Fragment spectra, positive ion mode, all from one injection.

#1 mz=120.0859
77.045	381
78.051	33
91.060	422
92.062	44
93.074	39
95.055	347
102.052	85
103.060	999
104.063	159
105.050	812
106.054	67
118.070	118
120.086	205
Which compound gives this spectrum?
Tentative composition C5H14NS+. This spectrum alone may not be enough to confirm it. Some main peaks are unassigned, so the spectrum may be mixed. tR 63 s.

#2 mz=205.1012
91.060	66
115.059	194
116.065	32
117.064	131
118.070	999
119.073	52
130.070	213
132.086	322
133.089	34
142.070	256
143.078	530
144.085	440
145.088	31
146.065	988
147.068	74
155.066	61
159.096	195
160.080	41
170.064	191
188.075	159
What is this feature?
Precursor loses NH3 to 188.075, H2O + NH3 to 170.064, CH2O2 to 159.096, C2H5NO2 to 130.070. Formula candidates: C8H17N2O2S+ (score 0.90, explains 86%). If right, neutral C8H16N2O2S, [M+H]+. If C8H17N2O2S+: fragments: 188.075 C8H14NO2S+, 170.064 C8H12NOS+, 160.080 C7H14NOS+, 159.096 C7H15N2S+, 155.066 C7H11N2S+, 146.065 C6H12NOS+, 144.085 C7H14NS+, 142.070 C7H12NS+, 132.086 C6H14NS+, 130.070 C6H12NS+, 118.070 C5H12NS+, 115.059 C6H11S+. tR 71 s.

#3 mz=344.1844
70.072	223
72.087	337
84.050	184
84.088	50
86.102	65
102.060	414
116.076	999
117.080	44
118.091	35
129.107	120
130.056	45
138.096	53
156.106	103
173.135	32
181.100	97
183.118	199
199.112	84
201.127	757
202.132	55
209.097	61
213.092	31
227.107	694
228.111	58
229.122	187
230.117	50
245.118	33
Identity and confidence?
Tentative composition C15H26N3O6+. Some main peaks are unassigned, so the spectrum may be mixed. tR 72 s.

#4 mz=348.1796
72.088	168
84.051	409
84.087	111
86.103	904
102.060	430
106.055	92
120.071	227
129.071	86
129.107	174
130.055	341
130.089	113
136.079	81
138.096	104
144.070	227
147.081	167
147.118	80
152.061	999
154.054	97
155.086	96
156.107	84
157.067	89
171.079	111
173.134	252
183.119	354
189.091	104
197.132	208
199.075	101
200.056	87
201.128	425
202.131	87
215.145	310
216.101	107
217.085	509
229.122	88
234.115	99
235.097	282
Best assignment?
Tentative composition C14H26N3O7+. This spectrum alone may not be enough to confirm it. Some main peaks are unassigned, so the spectrum may be mixed. tR 58 s.

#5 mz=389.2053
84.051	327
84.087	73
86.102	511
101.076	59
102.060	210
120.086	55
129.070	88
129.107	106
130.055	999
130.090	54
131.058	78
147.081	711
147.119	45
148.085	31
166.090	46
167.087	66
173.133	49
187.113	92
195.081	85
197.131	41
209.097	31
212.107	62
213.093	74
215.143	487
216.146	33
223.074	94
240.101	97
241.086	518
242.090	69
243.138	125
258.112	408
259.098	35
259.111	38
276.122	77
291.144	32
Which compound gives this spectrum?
C16H29N4O7+; most likely C16H28N4O7 as [M+H]+. No structure assigned. tR 56 s.
Annotated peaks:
- 129.070 C10H9+
- 147.081 C10H11O+
- 167.087 C13H11+
- 173.133 C13H17+
- 187.113 C13H15O+
- 195.081 C14H11O+
- 212.107 C14H14NO+
- 213.093 C14H13O2+
- 240.101 C15H14NO2+
- 258.112 C15H16NO3+

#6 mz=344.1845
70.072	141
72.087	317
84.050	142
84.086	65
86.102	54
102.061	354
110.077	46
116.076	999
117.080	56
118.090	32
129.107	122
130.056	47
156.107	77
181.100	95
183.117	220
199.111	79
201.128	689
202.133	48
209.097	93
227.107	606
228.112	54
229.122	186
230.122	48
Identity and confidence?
Tentative composition C15H26N3O6+. Some main peaks are unassigned, so the spectrum may be mixed. tR 74 s.

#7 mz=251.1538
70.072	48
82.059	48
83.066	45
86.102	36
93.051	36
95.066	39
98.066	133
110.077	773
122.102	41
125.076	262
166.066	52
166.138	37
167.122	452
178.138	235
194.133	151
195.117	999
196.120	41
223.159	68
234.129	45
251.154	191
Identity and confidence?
Tentative composition C12H19N4O2+. This scan alone may not settle the call. Some main peaks are unassigned, so the spectrum may be mixed. tR 55 s.

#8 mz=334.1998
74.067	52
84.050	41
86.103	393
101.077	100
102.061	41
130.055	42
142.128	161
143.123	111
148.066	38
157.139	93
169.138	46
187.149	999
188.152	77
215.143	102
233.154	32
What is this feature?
Tentative composition C14H28N3O6+. This scan alone may not settle the call. Some main peaks are unassigned, so the spectrum may be mixed. tR 68 s.

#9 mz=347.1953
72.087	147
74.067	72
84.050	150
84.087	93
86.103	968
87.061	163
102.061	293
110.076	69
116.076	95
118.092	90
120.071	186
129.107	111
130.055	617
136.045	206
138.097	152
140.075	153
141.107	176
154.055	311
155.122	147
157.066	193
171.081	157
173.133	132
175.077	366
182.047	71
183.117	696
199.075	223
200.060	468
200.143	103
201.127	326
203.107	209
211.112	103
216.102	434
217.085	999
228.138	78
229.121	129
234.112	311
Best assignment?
Tentative composition C14H27N4O6+. This spectrum alone may not be enough to confirm it. tR 66 s.

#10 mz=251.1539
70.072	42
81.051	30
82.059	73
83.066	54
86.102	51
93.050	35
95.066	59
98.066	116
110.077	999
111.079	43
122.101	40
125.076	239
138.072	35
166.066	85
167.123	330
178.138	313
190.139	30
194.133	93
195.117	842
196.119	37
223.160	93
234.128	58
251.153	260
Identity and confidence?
Tentative composition C12H19N4O2+. This scan alone may not settle the call. Some main peaks are unassigned, so the spectrum may be mixed. tR 56 s.

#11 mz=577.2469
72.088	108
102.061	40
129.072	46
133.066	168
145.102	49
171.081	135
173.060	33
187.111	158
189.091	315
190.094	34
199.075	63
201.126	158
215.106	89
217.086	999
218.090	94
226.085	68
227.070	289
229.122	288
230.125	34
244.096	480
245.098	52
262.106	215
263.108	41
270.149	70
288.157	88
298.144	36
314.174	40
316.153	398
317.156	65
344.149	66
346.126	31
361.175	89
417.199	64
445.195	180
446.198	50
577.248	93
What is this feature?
C22H37N6O12+; most likely C22H36N6O12 as [M+H]+. No structure assigned. This scan alone may not settle the call. tR 55 s.
Annotated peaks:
- 129.072 C10H9+
- 133.066 C9H9O+
- 145.102 C11H13+
- 171.081 C12H11O+
- 187.111 C13H15O+
- 189.091 C12H13O2+
- 199.075 C13H11O2+
- 201.126 C14H17O+
- 217.086 C13H13O3+
- 244.096 C14H14NO3+
- 270.149 C17H20NO2+
- 445.195 C18H29N4O9+
- 577.248 C22H37N6O12+ precursor

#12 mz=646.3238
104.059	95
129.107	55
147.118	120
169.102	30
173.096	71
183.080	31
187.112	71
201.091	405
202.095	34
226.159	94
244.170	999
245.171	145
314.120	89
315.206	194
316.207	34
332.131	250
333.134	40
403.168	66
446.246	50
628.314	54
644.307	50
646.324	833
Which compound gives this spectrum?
[M+H]+ of C27H47N7O9S; probably CSCCC(NC(=O)C(C)NC(=O)C(N)CCC(=O)O)C(=O)NC(C)C(=O)N1CCCC1C(=O)NC(CCCCN)C(=O)O or a near isomer. Likely class: Polypeptides. tR 74 s.
Annotated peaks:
- 147.118 C11H15+
- 173.096 C12H13O+
- 187.112 C13H15O+
- 226.159 C16H20N+
- 244.170 C16H22NO+
- 628.314 C27H46N7O8S+
- 646.324 C27H48N7O9S+ precursor
Possible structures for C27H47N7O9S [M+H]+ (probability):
- 70% CSCCC(NC(=O)C(C)NC(=O)C(N)CCC(=O)O)C(=O)NC(C)C(=O)N1CCCC1C(=O)NC(CCCCN)C(=O)O
- 30% something else

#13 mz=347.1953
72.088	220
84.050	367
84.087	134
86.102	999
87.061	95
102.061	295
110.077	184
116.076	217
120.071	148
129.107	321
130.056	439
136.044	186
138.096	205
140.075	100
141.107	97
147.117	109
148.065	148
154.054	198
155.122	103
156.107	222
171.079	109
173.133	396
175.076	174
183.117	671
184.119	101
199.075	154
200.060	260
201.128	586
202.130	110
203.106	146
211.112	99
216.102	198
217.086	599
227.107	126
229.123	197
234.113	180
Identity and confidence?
Tentative composition C14H27N4O6+. This spectrum alone may not be enough to confirm it. tR 68 s.

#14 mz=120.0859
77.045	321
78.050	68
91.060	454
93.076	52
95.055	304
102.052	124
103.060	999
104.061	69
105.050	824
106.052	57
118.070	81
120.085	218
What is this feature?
Tentative composition C5H14NS+. This spectrum alone may not be enough to confirm it. Some main peaks are unassigned, so the spectrum may be mixed. tR 59 s.

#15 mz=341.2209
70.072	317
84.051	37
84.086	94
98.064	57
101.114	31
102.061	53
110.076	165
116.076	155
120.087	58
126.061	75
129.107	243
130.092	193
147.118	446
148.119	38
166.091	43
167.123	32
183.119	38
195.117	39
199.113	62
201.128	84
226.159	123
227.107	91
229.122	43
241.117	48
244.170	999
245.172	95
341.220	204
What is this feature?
[M+H]+ of C16H28N4O4; probably prolylprolyllysine, NCCCCC(NC(=O)C1CCCN1C(=O)C1CCCN1)C(=O)O or a near isomer. tR 62 s.
Annotated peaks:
- 147.118 C11H15+
- 199.113 C14H15O+
- 201.128 C14H17O+
- 241.117 C11H17N2O4+
- 341.220 C16H29N4O4+ precursor
Possible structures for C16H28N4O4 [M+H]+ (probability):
- 37% prolylprolyllysine, NCCCCC(NC(=O)C1CCCN1C(=O)C1CCCN1)C(=O)O
- 63% something else

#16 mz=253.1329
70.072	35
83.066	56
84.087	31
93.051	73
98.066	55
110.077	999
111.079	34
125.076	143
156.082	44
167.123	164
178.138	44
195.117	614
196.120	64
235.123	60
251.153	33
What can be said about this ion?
Tentative composition C11H17N4O3+. This spectrum alone may not be enough to confirm it. Some main peaks are unassigned, so the spectrum may be mixed. tR 65 s.

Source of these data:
Sample origin: Staphylococcus aureus
Instrument: maXis
Preparation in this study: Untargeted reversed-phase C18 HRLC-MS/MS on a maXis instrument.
Medium: RPMI
Method: RP-C18 untargeted LC-MS/MS, maXis
Data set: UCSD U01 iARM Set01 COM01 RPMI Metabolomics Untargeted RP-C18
